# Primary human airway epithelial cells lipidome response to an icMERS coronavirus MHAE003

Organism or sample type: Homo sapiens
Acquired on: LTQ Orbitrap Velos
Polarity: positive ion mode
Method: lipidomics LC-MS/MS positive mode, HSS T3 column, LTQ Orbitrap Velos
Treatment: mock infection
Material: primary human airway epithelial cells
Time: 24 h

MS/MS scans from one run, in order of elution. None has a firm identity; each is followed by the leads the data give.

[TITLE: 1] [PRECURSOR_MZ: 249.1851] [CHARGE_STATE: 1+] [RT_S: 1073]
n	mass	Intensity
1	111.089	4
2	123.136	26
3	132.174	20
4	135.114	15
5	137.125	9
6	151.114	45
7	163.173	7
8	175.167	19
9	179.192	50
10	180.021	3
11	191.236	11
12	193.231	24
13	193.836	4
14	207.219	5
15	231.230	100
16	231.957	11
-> Composition C16H25O2+; not identified further. This scan alone may not settle the call. Much of the strong signal is not assigned to this ion.

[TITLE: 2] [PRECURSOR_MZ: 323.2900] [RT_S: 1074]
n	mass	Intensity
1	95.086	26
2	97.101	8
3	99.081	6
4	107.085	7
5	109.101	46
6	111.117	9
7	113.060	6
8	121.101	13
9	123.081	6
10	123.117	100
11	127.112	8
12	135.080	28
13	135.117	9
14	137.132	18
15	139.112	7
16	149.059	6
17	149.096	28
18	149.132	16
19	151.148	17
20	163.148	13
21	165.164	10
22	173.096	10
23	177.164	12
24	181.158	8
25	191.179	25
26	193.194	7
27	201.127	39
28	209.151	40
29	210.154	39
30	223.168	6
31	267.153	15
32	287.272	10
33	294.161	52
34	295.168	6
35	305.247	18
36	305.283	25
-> By mass alone: 123.117 C9H15+, 121.101 C9H13+, 111.117 C8H15+, 109.101 C8H13+, 107.085 C8H11+, 97.101 C7H13+, 95.086 C7H11+.

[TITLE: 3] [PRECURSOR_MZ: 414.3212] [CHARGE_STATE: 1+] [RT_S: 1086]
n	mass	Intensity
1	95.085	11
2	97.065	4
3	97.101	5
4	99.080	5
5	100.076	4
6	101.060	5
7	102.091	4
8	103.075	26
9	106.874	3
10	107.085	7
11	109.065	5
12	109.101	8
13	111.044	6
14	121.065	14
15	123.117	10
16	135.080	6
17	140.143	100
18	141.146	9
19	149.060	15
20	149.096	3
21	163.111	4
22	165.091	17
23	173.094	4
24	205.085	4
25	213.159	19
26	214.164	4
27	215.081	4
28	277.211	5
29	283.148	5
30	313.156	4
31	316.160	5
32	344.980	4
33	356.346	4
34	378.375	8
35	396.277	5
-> Ion formula probably C23H44NO5+. This scan alone may not settle the call.
Annotated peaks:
- m/z 205.085 C12H13O3+
- m/z 165.091 C10H13O2+
- m/z 163.111 C11H15O+
- m/z 149.060 C9H9O2+
- m/z 140.143 C9H18N+
- m/z 135.080 C9H11O+
- m/z 123.117 C9H15+
- m/z 121.065 C8H9O+
- m/z 111.044 C6H7O2+
- m/z 109.101 C8H13+
- m/z 109.065 C7H9O+
- m/z 107.085 C8H11+
- m/z 103.075 C5H11O2+
- m/z 101.060 C5H9O2+
- m/z 100.076 C5H10NO+
- m/z 99.080 C6H11O+
- m/z 97.101 C7H13+
- m/z 97.065 C6H9O+
- m/z 95.085 C7H11+

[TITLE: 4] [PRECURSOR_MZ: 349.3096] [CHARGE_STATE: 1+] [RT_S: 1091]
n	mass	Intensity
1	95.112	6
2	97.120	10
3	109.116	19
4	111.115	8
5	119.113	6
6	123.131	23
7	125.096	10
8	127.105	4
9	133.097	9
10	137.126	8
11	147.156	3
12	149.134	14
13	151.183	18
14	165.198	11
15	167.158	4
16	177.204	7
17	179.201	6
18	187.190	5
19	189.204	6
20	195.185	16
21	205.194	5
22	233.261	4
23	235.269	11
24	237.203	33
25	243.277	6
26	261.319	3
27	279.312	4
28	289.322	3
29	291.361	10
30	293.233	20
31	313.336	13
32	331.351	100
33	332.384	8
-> Composition C23H41O2+; not identified further. This scan alone may not settle the call. Much of the strong signal is not assigned to this ion.

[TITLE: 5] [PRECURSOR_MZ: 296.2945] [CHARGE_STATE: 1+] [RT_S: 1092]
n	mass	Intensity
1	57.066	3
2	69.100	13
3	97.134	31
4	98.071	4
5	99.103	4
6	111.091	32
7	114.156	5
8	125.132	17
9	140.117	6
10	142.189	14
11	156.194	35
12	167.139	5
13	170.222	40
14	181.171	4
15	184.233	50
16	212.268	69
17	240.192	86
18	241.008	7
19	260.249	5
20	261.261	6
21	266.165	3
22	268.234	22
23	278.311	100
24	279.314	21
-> Composition C19H38NO+; not identified further. This scan alone may not settle the call. Much of the strong signal is not assigned to this ion.

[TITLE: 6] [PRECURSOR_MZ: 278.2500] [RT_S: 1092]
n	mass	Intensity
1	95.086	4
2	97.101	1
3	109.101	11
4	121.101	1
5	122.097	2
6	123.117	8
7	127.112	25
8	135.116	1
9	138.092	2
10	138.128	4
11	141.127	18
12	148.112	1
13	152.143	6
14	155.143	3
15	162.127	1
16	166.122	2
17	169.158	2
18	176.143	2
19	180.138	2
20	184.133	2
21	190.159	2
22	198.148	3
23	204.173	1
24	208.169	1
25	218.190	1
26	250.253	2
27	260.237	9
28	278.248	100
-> Ion formula probably C18H32NO+.
Annotated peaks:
- m/z 278.248 precursor
- m/z 260.237 C18H30N+ (H2O lost)
- m/z 250.253 C17H32N+ (CO lost)
- m/z 218.190 C15H24N+ (C3H8O lost)
- m/z 190.159 C13H20N+ (C5H12O lost)
- m/z 180.138 C11H18NO+ (C7H14 lost)
- m/z 176.143 C12H18N+ (C6H14O lost)
- m/z 169.158 C11H21O+ (C7H11N lost)
- m/z 166.122 C10H16NO+ (C8H16 lost)
- m/z 155.143 C10H19O+ (C8H13N lost)
- m/z 152.143 C10H18N+ (C8H14O lost)
- m/z 141.127 C9H17O+ (C9H15N lost)
- m/z 138.128 C9H16N+ (C9H16O lost)
- m/z 138.092 C8H12NO+ (C10H20 lost)
- m/z 127.112 C8H15O+ (C10H17N lost)
- m/z 123.117 C9H15+ (C9H17NO lost)
- m/z 122.097 C8H12N+ (C10H20O lost)
- m/z 109.101 C8H13+ (C10H19NO lost)
- m/z 95.086 C7H11+ (C11H21NO lost)

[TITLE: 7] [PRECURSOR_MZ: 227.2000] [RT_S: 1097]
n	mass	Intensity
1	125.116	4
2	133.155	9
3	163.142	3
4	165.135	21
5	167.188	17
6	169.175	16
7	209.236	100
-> Ion formula probably C14H27O2+. Much of the strong signal is not assigned to this ion.

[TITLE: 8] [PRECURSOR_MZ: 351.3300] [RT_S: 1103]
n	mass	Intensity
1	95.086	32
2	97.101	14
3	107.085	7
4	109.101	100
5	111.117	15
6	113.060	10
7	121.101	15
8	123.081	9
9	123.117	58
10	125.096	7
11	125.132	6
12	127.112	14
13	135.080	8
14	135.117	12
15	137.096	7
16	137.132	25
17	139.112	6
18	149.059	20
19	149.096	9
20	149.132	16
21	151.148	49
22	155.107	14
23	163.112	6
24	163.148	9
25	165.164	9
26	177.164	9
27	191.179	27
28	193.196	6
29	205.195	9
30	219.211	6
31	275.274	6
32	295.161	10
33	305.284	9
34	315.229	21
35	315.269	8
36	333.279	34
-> By mass alone: 151.148 C11H19+, 149.132 C11H17+, 139.112 C9H15O+, 137.132 C10H17+, 135.117 C10H15+, 125.132 C9H17+, 123.117 C9H15+, 121.101 C9H13+, 111.117 C8H15+, 109.101 C8H13+, 107.085 C8H11+, 97.101 C7H13+, 95.086 C7H11+.

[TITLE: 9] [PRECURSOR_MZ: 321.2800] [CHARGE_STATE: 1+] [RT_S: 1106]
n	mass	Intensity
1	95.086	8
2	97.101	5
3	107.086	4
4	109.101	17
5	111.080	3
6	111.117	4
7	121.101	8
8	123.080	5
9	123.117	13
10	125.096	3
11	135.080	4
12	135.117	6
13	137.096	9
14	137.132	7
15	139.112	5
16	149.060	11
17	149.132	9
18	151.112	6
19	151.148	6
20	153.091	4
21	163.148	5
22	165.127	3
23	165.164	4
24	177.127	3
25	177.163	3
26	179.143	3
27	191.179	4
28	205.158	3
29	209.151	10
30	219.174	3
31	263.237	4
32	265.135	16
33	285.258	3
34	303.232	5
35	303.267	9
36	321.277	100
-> Ion formula probably C21H37O2+.
Annotated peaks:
- m/z 321.277 precursor
- m/z 303.267 C21H35O+ (H2O lost)
- m/z 285.258 C21H33+ (2 H2O lost)
- m/z 263.237 C18H31O+ (C3H6O lost)
- m/z 219.174 C15H23O+ (C6H14O lost)
- m/z 205.158 C14H21O+ (C7H16O lost)
- m/z 191.179 C14H23+ (C7H14O2 lost)
- m/z 179.143 C12H19O+ (C9H18O lost)
- m/z 177.163 C13H21+ (C8H16O2 lost)
- m/z 177.127 C12H17O+ (C9H20O lost)
- m/z 165.164 C12H21+ (C9H16O2 lost)
- m/z 165.127 C11H17O+ (C10H20O lost)
- m/z 163.148 C12H19+ (C9H18O2 lost)
- m/z 153.091 C9H13O2+ (C12H24 lost)
- m/z 151.148 C11H19+ (C10H18O2 lost)
- m/z 151.112 C10H15O+ (C11H22O lost)
- m/z 149.132 C11H17+ (C10H20O2 lost)
- m/z 139.112 C9H15O+ (C12H22O lost)
- m/z 137.132 C10H17+ (C11H20O2 lost)
- m/z 137.096 C9H13O+ (C12H24O lost)
- m/z 135.117 C10H15+ (C11H22O2 lost)
- m/z 135.080 C9H11O+ (C12H26O lost)
- m/z 125.096 C8H13O+ (C13H24O lost)
- m/z 123.117 C9H15+ (C12H22O2 lost)
- m/z 123.080 C8H11O+ (C13H26O lost)
- m/z 121.101 C9H13+
- m/z 111.117 C8H15+
- m/z 111.080 C7H11O+
- m/z 109.101 C8H13+
- m/z 107.086 C8H11+
- m/z 97.101 C7H13+
- m/z 95.086 C7H11+

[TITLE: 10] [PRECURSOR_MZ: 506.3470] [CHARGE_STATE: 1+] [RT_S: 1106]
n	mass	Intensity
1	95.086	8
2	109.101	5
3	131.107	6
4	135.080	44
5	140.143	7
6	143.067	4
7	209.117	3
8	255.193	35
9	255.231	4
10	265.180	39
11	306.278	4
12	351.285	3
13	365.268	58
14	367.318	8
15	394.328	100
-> By mass alone: 140.143 C9H18N+, 95.086 C7H11+.

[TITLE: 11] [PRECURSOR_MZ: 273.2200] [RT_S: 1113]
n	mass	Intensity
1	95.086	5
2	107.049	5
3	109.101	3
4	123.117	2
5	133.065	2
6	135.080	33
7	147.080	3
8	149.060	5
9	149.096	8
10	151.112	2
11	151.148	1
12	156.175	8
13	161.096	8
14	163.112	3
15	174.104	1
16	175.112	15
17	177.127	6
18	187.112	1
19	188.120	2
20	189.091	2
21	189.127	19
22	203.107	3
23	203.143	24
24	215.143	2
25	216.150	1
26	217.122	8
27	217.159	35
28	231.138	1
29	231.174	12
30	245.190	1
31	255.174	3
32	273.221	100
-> Likely formula C19H28O ([M+H]+, ion C19H29O+). Likely class: Prenol lipids.
Annotated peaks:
- m/z 273.221 precursor
- m/z 231.174 C16H23O+ (C3H6 lost)
- m/z 217.159 C15H21O+ (C4H8 lost)
- m/z 215.143 C15H19O+ (C4H10 lost)
- m/z 203.143 C14H19O+ (C5H10 lost)
- m/z 189.127 C13H17O+ (C6H12 lost)
- m/z 187.112 C13H15O+ (C6H14 lost)
- m/z 177.127 C12H17O+ (C7H12 lost)
- m/z 175.112 C12H15O+ (C7H14 lost)
- m/z 163.112 C11H15O+ (C8H14 lost)
- m/z 161.096 C11H13O+ (C8H16 lost)
- m/z 151.112 C10H15O+ (C9H14 lost)
- m/z 149.096 C10H13O+ (C9H16 lost)
- m/z 147.080 C10H11O+ (C9H18 lost)
- m/z 135.080 C9H11O+ (C10H18 lost)
- m/z 133.065 C9H9O+ (C10H20 lost)
- m/z 123.117 C9H15+ (C10H14O lost)
- m/z 109.101 C8H13+ (C11H16O lost)
- m/z 107.049 C7H7O+ (C12H22 lost)
- m/z 95.086 C7H11+ (C12H18O lost)

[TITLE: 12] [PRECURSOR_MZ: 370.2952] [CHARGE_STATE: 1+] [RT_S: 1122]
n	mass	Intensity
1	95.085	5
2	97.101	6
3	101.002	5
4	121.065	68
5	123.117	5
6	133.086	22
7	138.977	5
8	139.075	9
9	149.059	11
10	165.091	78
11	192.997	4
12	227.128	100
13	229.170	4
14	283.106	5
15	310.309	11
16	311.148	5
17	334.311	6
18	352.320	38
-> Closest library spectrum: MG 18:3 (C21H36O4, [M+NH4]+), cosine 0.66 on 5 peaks; too weak to name it. Candidate ion formulas, none certain: C21H40NO4+, score 0.75. Under C21H40NO4+: peaks explained: 227.128 C12H19O4+, 165.091 C10H13O2+, 149.059 C9H9O2+, 139.075 C8H11O2+, 123.117 C9H15+, 121.065 C8H9O+, 97.101 C7H13+, 95.085 C7H11+.

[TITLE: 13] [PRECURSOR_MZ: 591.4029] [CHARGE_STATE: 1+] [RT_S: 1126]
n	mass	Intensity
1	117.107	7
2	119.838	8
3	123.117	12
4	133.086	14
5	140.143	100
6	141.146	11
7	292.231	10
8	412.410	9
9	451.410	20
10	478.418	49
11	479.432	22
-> By mass alone: 140.143 C9H18N+, 123.117 C9H15+.

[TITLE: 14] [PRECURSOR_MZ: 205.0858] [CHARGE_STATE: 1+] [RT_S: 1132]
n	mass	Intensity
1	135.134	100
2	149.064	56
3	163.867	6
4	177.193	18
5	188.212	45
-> Composition C12H13O3+; not identified further. This scan alone may not settle the call. Much of the strong signal is not assigned to this ion.

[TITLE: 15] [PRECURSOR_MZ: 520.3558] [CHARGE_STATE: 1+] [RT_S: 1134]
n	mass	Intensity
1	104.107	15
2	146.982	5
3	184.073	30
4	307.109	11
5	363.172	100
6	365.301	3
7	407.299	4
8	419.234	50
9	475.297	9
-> Ion formula probably C30H51NO4P+.
Annotated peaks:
- m/z 475.297 C28H44O4P+ (C2H7N lost)
- m/z 419.234 C24H36O4P+ (C6H15N lost)
- m/z 363.172 C20H28O4P+ (C10H23N lost)
- m/z 307.109 C16H20O4P+
- m/z 184.073 C5H15NO4P+

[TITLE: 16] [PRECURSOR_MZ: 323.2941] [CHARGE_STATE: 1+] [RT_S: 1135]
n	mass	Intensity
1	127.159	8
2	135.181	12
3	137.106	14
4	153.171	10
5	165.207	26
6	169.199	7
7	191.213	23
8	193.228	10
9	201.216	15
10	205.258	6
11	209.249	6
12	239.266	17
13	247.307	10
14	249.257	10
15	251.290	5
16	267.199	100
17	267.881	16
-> Composition C21H39O2+; not identified further. This scan alone may not settle the call. Much of the strong signal is not assigned to this ion.
